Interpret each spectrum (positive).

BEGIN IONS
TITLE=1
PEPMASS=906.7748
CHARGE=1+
95.085 100 C7H11+
97.101 29 C7H13+
109.101 70 C8H13+
121.101 68 C9H13+
135.117 50 C10H15+
137.132 24 C10H17+
139.113 21
147.118 41
149.132 38 C11H17+
161.132 25 C12H17+
163.149 21 C12H19+
177.165 21
243.211 23 C18H27+
261.221 32 C18H29O+
277.217 28
559.472 23 C36H63O4+
563.506 30
573.475 24 C36H63NO4+•
575.505 33
577.519 90 C37H69O4+
587.502 60 C38H67O4+
601.516 23 C39H69O4+
END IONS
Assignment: Tentative composition C55H104NO8+. Estimated probability 0.87. Elutes at 19.4 min. CE 30.

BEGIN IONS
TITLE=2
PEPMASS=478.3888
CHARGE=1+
88.112 100 C5H14N+
END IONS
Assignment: Tentative composition C29H52NO4+. Estimated probability 0.85. Elutes at 19.4 min. CE 30.

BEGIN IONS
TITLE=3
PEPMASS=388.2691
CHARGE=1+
88.112 100 C5H14N+
95.086 9 C7H11+
167.998 10
185.958 9
266.234 10
END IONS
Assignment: Tentative composition C20H38NO6+. A better scan would help confirm this. Estimated probability 0.82. Elutes at 19.4 min. CE 30.
Ranked candidates for C20H34O6 [M+NH4]+: 0.10 TXB2, CCCCCC(O)C=CC1OC(O)CC(O)C1CC=CCCCC(=O)O; 0.90 none of these

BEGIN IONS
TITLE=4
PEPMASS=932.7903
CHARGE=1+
102.128 44
109.101 37 C8H13+
121.101 56 C9H13+
135.117 76 C10H15+
149.133 80
197.947 36
339.290 40
599.507 53
603.535 100 C39H71O4+
END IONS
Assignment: Tentative composition C57H106NO8+. Estimated probability 0.74. Elutes at 19.4 min. CE 30.

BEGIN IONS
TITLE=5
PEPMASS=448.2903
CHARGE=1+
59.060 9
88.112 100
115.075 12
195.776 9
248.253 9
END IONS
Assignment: Small ions: 115.075 C6H11O2+, 88.112 C5H14N+, 59.060 C2H7N2+. Elutes at 19.3 min. CE 30.

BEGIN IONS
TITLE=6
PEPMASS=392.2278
57.070 13 C4H9+
71.085 18 C5H11+
88.112 20 C5H14N+
149.023 100 C8H5O3+
150.027 42
167.033 15 C8H7O4+
167.827 3
168.038 3
182.782 3
307.300 3
END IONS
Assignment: Tentative composition C18H34NO8+. This ion alone may not settle the call. Estimated probability 0.62. The spectrum may be mixed. Elutes at 19.4 min. CE 30.

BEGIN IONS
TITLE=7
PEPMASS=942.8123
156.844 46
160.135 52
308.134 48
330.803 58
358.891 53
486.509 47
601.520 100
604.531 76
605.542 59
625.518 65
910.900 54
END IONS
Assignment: The ion is C59H108NO7+. A better scan would help confirm this. Much of the strong signal is not assigned to this ion. Elutes at 19.4 min. CE 30.

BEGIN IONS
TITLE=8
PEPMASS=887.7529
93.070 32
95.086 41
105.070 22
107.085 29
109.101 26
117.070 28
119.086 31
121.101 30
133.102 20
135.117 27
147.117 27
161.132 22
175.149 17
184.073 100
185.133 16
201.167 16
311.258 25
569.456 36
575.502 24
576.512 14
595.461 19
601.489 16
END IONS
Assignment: Small ions: 161.132 C12H17+, 121.101 C9H13+, 117.070 C9H9+, 109.101 C8H13+, 107.085 C8H11+, 105.070 C8H9+, 95.086 C7H11+, 93.070 C7H9+. Elutes at 19.4 min. CE 30.

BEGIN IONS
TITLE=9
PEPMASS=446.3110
51.077 14
88.112 100 C5H14N+
97.064 18 C6H9O+
102.128 41 C6H16N+
277.071 14
END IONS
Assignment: Tentative composition C23H44NO7+. A better scan would help confirm this. Estimated probability 0.72. The spectrum may be mixed. Elutes at 19.4 min. CE 30.

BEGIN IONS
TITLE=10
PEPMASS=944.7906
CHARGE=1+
109.101 94 C8H13+
121.101 65 C9H13+
135.117 84 C10H15+
215.049 55
293.211 100 C18H29O3+
END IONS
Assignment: Tentative composition C58H106NO8+. Estimated probability 0.56. Elutes at 19.4 min. CE 30.

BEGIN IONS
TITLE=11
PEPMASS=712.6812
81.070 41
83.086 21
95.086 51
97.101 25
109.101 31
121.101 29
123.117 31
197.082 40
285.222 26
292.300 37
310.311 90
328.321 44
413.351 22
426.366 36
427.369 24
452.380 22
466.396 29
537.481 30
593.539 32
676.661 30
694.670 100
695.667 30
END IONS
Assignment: The ion is C44H90NO5+. The spectrum may be mixed. Elutes at 19.4 min. CE 30.

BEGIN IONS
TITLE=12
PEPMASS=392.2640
57.070 10 C4H9+
71.085 13 C5H11+
72.089 4
73.079 3
83.078 3
88.112 16 C5H14N+
113.060 4
149.023 100 C8H5O3+
150.026 38
167.034 12 C8H7O4+
168.038 6
210.881 3
220.102 3
END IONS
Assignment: Tentative composition C19H38NO7+. This ion alone may not settle the call. Estimated probability 0.76. The spectrum may be mixed. Elutes at 19.4 min. CE 30.

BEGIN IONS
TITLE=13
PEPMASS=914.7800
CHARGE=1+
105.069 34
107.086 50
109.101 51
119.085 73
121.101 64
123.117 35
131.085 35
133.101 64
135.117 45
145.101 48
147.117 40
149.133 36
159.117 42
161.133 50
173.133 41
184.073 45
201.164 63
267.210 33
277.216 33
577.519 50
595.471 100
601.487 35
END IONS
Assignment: Small ions: 161.133 C12H17+, 159.117 C12H15+, 145.101 C11H13+, 135.117 C10H15+, 133.101 C10H13+, 131.085 C10H11+, 123.117 C9H15+, 121.101 C9H13+, 119.085 C9H11+, 109.101 C8H13+, 105.069 C8H9+. Elutes at 19.4 min. CE 30.

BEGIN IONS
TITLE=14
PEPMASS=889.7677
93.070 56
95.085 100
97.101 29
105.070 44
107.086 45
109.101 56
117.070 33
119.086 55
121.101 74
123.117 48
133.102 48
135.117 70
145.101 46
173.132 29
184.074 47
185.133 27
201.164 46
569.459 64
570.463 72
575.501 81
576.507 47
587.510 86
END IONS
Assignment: Small ions: 173.132 C13H17+, 145.101 C11H13+, 123.117 C9H15+, 121.101 C9H13+, 119.086 C9H11+, 117.070 C9H9+, 109.101 C8H13+, 107.086 C8H11+, 105.070 C8H9+, 97.101 C7H13+, 95.085 C7H11+, 93.070 C7H9+. The spectrum may be mixed. Elutes at 19.4 min. CE 30.

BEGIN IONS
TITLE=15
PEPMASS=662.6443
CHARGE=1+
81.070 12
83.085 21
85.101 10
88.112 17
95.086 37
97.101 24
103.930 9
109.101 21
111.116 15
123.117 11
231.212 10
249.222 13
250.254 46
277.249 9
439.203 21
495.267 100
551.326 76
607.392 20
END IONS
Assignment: The ion is C43H84NO3+. A better scan would help confirm this. Elutes at 19.4 min. CE 30.

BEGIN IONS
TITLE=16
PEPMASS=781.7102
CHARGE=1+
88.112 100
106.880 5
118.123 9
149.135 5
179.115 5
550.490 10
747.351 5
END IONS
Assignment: Tentative composition C48H94NO6+. What was isolated is the M+1 isotope of that ion. Estimated probability 0.87. Elutes at 19.4 min. CE 30.

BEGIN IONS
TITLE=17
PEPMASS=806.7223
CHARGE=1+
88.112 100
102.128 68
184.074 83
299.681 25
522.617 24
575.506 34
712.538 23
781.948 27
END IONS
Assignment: Small ions: 102.128 C6H16N+, 88.112 C5H14N+. Elutes at 19.4 min. CE 30.

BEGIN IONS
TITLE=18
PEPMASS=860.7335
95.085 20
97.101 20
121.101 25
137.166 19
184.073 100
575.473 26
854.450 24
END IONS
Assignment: Small ions: 121.101 C9H13+, 97.101 C7H13+, 95.085 C7H11+. Elutes at 19.4 min. CE 30.

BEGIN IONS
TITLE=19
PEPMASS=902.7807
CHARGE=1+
95.086 79 C7H11+
97.101 42 C7H13+
101.128 27
109.101 59 C8H13+
121.101 64 C9H13+
123.116 27 C9H15+
131.085 35 C10H11+
135.117 61 C10H15+
137.132 36 C10H17+
145.102 30 C11H13+
182.219 27
261.222 77
287.237 36 C20H31O+
563.503 45 C36H67O4+
585.492 34
587.501 35 C38H67O4+
589.516 100 C38H69O4+
599.512 53
603.519 32 C35H71O7+
722.703 62
822.961 35
END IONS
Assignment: The ion is C56H104NO7+. Class: Glycerolipids. A better scan would help confirm this. Estimated probability 0.95. Elutes at 19.4 min. CE 30.

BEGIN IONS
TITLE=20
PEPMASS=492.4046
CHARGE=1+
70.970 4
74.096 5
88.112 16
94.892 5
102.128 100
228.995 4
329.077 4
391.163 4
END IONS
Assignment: Tentative composition C30H54NO4+. Estimated probability 0.80. Elutes at 19.3 min. CE 30.

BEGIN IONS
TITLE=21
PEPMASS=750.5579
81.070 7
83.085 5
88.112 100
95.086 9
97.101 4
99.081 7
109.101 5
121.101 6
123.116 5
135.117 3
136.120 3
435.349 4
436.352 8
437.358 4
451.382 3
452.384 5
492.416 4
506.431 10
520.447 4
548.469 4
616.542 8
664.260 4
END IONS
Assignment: Small ions: 123.116 C9H15+, 121.101 C9H13+, 109.101 C8H13+, 99.081 C6H11O+, 95.086 C7H11+, 88.112 C5H14N+, 81.070 C6H9+. The spectrum may be mixed. Elutes at 19.4 min. CE 30.

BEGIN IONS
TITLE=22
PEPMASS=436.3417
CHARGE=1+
57.070 11 C4H9+
71.085 21 C5H11+
74.096 8
88.112 12
149.023 100 C8H5O3+
167.034 17 C8H7O4+
END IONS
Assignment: C26H46NO4+; most likely C26H42O4 as [M+NH4]+. No structure assigned. Estimated probability 0.92. Elutes at 19.4 min. CE 30.
Ranked candidates for C26H42O4 [M+NH4]+: 0.11 Dinonyl phthalate, CCCCCCCCCOC(=O)c1ccccc1C(=O)OCCCCCCCCC; 0.05 Octyl decyl phthalate, CCCCCCCCCCOC(=O)c1ccccc1C(=O)OCCCCCCCC; 0.04 1-O-heptyl 2-O-undecyl benzene-1,2-dicarboxylate, CCCCCCCCCCCOC(=O)c1ccccc1C(=O)OCCCCCCC; 0.03 bis(2-ethylheptyl) benzene-1,2-dicarboxylate, CCCCCC(CC)COC(=O)c1ccccc1C(=O)OCC(CC)CCCCC; 0.77 none of these

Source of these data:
Organism: Caenorhabditis elegans
Instrument: Thermo Orbitrap ID-X Tribrid
Study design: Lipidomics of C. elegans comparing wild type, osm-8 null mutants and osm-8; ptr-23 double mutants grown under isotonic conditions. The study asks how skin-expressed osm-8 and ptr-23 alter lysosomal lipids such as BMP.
Method: positive mode lipidomics, C18
Material: whole worms (day 1 adults)
Genotype: wild type
Time: day 1 adult
Medium: NGM plates with OP50, 51 mM NaCl
Title: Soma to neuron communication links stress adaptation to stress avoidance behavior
